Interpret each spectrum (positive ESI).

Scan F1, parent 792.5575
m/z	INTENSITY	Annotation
184.073	0.15	C5H15NO4P+
293.211	0.05	C18H29O3+
493.316	0.09
621.486	0.23
625.517	0.08
631.494	0.05
752.522	0.05	C42H75NO8P+
762.506	0.24	C43H73NO8P+
766.543	0.42	C43H77NO8P+
792.557	1.00	C45H79NO8P+ precursor
Interpretation: Tentative composition C45H79NO8P+. RT 5.7 min.

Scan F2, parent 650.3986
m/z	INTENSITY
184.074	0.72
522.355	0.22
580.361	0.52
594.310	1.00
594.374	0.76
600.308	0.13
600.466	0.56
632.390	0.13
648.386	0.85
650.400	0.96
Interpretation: Ion formula C32H61NO10P+; adduct and structure open. A better scan would help confirm this. RT 1.7 min.

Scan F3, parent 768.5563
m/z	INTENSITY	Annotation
165.090	0.01
184.073	0.44	C5H15NO4P+
423.326	0.04
495.340	0.01
627.542	0.02
697.483	0.02
710.522	0.01
715.516	0.11
715.575	0.53
768.554	1.00	C43H79NO8P+ precursor
Interpretation: Tentative composition C43H79NO8P+. Class: Glycerophospholipids. A better scan would help confirm this. Confidence 0.80. RT 5.7 min.

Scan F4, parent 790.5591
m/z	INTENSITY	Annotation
184.072	0.32	C5H15NO4P+
437.249	0.10
635.510	0.11
736.525	0.14	C42H75NO7P+
756.523	1.00	C41H75NO9P+
772.540	0.15
776.487	0.10
776.550	0.41	C41H79NO10P+
776.598	0.13
790.558	0.60	C42H81NO10P+ precursor
Interpretation: Tentative composition C42H81NO10P+. Class: Glycerophospholipids. Confidence 0.55. RT 4.6 min.

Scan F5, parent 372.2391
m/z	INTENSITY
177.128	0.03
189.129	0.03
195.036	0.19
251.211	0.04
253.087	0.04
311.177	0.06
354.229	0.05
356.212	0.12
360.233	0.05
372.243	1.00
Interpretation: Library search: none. Formula: undetermined. Precursor loses H2O to 354.229. RT 0.7 min.

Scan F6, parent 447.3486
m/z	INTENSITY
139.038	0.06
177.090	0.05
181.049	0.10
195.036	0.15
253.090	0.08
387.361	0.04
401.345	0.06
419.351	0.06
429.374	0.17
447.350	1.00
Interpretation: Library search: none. Formula: undetermined. Precursor loses CH2O2 to 401.345. RT 4.6 min.

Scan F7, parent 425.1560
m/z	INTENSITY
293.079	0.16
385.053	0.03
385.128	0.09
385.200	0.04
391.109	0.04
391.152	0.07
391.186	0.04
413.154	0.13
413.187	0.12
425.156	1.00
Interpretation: Tentative composition C22H26NaO7+. RT 0.5 min.

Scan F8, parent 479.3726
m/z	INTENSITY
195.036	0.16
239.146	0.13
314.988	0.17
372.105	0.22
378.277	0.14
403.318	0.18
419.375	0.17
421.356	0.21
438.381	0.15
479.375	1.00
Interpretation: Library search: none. Formula: undetermined. RT 4.4 min.

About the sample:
Species: Rattus norvegicus
Preparation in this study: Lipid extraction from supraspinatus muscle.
Material: supraspinatus muscle
Health: rotator cuff tear
Setting: left shoulder
Time: 60 days after surgery
Project: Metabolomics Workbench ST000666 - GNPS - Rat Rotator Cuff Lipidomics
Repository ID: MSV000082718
